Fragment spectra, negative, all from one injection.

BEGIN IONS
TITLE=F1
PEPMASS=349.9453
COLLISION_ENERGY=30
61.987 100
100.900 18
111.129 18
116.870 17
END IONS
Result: Likely inorganic or metal-containing ion. RT 7.9 min.

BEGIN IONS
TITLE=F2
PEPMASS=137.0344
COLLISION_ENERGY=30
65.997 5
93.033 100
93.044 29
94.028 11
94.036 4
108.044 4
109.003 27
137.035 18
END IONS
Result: Ion C6H5N2O2-, likely [M-H]- of C6H6N2O2; structure open. The spectrum may be mixed. RT 8.1 min.

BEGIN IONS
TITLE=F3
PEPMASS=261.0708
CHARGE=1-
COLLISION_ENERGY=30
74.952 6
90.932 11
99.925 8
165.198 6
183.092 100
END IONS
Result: Tentative formulas, best first: C13H13N2O2S-, score 0.16. RT 8.3 min.

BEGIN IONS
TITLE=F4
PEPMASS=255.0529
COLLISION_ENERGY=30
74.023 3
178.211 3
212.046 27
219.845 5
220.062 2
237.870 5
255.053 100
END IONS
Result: Tentative formulas, best first: C10H12N2O4P-, score 0.31. Neutral losses: HNCO to 212.046. Low-mass fragments fit 74.023 C2H4NO2-. The spectrum may be mixed. RT 8.6 min.

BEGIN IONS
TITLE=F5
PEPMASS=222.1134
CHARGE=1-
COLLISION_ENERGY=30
59.012 10 C2H3O2-
71.049 4 C4H7O-
74.023 40 C2H4NO2-
78.084 5
121.101 10 C9H13-
129.018 7
222.113 100 C12H16NO3- (precursor)
END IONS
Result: Ion C12H16NO3-, likely [M-H]- of C12H17NO3; structure open. Class: Carboxylic acids and derivatives. RT 8.9 min.

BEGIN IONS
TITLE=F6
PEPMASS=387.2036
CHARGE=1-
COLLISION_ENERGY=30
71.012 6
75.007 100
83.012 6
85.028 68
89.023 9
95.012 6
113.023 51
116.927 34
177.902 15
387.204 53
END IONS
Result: Tentative formulas, best first: C19H31O8-, score 0.30; C20H27N4O4-, score 0.22. Low-mass fragments fit 89.023 C3H5O3-, 75.007 C2H3O3-, 71.012 C3H3O2-. RT 9.3 min.

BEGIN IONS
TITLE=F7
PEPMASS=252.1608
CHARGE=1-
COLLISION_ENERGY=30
74.023 100 C2H4NO2-
252.161 32 C14H22NO3- (precursor)
END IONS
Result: A weak lead: FA 12:2 amide of glycine, C14H23NO3, [M-H]-. RT 10.3 min.

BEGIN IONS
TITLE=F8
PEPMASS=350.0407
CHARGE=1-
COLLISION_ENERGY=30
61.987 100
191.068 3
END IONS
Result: Tentative formulas, best first: C15H13NO7P-, score 0.12. RT 10.5 min.

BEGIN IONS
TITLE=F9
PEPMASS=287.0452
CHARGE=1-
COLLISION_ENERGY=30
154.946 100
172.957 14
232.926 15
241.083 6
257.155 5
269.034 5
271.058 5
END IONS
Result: Likely inorganic or metal-containing ion. RT 11.0 min.

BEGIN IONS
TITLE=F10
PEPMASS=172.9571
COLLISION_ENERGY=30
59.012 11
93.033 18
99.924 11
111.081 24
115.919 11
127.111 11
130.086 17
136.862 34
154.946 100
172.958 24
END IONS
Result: Neutral losses: H2O to 154.946. The spectrum may be mixed. RT 11.0 min.

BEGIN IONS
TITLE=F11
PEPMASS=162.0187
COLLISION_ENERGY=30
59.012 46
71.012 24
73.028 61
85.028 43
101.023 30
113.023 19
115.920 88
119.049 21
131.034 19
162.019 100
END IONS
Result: Not annotated. The spectrum may be mixed. RT 11.2 min.

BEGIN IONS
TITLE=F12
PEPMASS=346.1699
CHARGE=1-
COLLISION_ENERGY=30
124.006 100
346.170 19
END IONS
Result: Tentative formulas, best first: C16H28NO5S-, score 0.11. RT 11.3 min.

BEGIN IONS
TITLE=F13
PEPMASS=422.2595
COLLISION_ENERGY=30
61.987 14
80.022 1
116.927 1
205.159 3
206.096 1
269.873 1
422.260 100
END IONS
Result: No confident match or formula. RT 11.3 min.

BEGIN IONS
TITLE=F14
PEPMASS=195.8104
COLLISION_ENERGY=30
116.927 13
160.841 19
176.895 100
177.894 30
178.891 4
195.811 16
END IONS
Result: Likely inorganic or metal-containing ion. The spectrum may be mixed. RT 11.5 min.

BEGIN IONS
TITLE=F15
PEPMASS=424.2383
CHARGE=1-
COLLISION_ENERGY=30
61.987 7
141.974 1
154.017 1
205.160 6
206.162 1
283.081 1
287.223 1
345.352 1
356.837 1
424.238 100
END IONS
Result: No annotation. RT 11.5 min.

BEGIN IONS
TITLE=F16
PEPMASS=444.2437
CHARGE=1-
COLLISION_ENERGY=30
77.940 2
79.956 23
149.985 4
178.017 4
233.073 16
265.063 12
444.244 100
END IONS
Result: Tentative formulas, best first: C22H38NO6S-, score 0.11. RT 11.5 min.

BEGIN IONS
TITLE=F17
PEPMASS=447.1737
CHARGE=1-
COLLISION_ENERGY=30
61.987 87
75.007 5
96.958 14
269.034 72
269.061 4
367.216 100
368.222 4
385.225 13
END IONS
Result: Tentative formulas, best first: C26H27N2O3S-, score 0.11. Neutral losses: SO3 to 367.216. Low-mass fragments fit 75.007 C2H3O3-. RT 11.5 min.

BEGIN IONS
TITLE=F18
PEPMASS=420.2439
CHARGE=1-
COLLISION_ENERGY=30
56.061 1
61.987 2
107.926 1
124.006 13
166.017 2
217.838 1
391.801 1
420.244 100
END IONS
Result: Tentative formulas, best first: C20H38NO6S-, score 0.09. RT 11.7 min.

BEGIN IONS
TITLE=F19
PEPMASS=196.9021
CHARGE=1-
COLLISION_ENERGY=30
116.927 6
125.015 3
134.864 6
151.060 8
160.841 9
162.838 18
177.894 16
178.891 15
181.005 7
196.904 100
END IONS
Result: Likely inorganic or metal-containing ion. The spectrum may be mixed. RT 11.8 min.

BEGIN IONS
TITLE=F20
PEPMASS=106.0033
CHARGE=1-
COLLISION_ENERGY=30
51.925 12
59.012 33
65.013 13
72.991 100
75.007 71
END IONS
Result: No confident match or formula. RT 12.0 min.

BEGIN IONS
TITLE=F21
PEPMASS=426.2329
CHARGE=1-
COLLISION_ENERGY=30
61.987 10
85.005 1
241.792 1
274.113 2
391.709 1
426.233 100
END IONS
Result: Unassigned. RT 12.1 min.

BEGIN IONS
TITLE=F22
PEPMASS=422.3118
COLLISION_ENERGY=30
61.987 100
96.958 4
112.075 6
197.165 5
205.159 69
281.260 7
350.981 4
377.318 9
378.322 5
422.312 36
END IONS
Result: Tentative formulas, best first: C21H44NO7-, score 0.69. Under C21H44NO7-: fragment formulas: 378.322 C20H44NO5-, 205.159 C14H21O-, 112.075 C6H10NO-. The spectrum may be mixed. RT 12.5 min.

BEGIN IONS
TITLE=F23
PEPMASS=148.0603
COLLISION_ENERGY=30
59.013 32 C2H3O2-
61.987 100
70.028 21 C3H4NO-
86.023 16 C3H4NO2-
100.039 29 C4H6NO2-
106.003 18
120.065 84 C4H10NO3-
121.028 16
134.022 31
148.061 41 C5H10NO4- (precursor)
END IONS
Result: Ion formula probably C5H10NO4-. The spectrum may be mixed. RT 12.7 min.

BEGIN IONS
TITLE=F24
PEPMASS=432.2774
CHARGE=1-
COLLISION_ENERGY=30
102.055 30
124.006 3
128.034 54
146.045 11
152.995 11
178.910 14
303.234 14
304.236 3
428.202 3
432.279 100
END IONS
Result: Tentative formulas, best first: C22H42NO5S-, score 0.24. Neutral losses: C5H7NO3 to 303.234. Low-mass fragments fit 102.055 C4H8NO2-. RT 12.7 min.

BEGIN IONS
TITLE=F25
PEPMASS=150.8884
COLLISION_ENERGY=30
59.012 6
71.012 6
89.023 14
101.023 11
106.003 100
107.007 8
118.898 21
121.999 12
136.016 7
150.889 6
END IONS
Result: Not annotated. The spectrum may be mixed. RT 12.8 min.

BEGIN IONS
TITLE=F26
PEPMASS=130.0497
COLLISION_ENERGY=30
73.028 29 C3H5O2-
85.028 43 C4H5O2-
86.060 21 C4H8NO-
87.044 26 C4H7O2-
88.039 100 C3H6NO2-
101.023 26 C4H5O3-
112.039 16 C5H6NO2-
113.023 17 C5H5O3-
115.919 17
130.050 42 C5H8NO3- (precursor)
END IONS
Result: Ion C5H8NO3-, likely [M-H]- of C5H9NO3; structure open. The spectrum may be mixed. RT 12.9 min.

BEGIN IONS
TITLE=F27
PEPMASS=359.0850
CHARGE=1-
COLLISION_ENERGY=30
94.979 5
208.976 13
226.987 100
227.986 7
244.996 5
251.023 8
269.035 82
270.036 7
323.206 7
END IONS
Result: Tentative formulas, best first: C12H15N4O9-, score 0.24. RT 13.2 min.

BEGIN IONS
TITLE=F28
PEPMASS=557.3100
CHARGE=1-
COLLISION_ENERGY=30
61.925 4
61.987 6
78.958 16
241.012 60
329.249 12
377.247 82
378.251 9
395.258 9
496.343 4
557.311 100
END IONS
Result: Neutral losses: C6H10O5 to 395.258, C6H12O6 to 377.247. RT 13.2 min.

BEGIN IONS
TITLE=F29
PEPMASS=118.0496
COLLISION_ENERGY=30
59.012 17 C2H3O2-
66.008 10
72.008 86 C2H2NO2-
73.028 55 C3H5O2-
74.023 99 C2H4NO2-
99.924 100
100.924 56
101.923 17
118.050 41 C4H8NO3- (precursor)
END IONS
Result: The ion is C4H8NO3-. The spectrum may be mixed. RT 13.4 min.

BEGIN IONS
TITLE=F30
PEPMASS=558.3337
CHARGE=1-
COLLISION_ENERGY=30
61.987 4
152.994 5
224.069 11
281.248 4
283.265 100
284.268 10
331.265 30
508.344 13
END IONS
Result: The ion is C26H54ClNO7P-. RT 13.6 min.

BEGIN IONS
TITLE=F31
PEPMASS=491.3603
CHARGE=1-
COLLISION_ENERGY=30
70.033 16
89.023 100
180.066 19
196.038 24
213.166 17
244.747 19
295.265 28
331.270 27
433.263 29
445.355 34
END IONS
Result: Neutral losses: CH2O2 to 445.355. Low-mass fragments fit 89.023 C3H5O3-. Commonly read as 89.023 (lactate), though other structures fit. RT 13.6 min.

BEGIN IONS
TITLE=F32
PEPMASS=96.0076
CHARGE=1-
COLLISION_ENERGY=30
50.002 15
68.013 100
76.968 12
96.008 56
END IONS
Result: Neutral losses: CO to 68.013, CH2O2 to 50.002. Low-mass fragments fit 68.013 C3H2NO-. RT 13.7 min.

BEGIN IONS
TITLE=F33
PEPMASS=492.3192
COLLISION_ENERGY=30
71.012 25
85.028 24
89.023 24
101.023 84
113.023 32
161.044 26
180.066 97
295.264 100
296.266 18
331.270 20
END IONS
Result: Low-mass fragments fit 89.023 C3H5O3-, 71.012 C3H3O2-. Commonly read as 89.023 (lactate), though other structures fit. RT 13.7 min.

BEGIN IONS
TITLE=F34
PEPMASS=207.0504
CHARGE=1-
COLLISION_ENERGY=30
59.012 10 C2H3O2-
71.012 10 C3H3O2-
73.028 10 C3H5O2-
133.049 15 C5H9O4-
143.120 8
161.045 100 C6H9O5-
END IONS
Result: Ion formula probably C7H11O7-. RT 13.8 min.

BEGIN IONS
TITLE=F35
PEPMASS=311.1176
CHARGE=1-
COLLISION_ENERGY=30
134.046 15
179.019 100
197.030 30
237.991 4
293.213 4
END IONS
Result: Tentative formulas, best first: C13H19N4O3S-, score 0.11. RT 13.8 min.

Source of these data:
Source: Mus musculus
Instrument: Thermo Q Exactive Orbitrap
Treatment: sham surgery
Method: negative mode
Strain: C57BL/6
Material: kidney
Time: day 21 after surgery
Title: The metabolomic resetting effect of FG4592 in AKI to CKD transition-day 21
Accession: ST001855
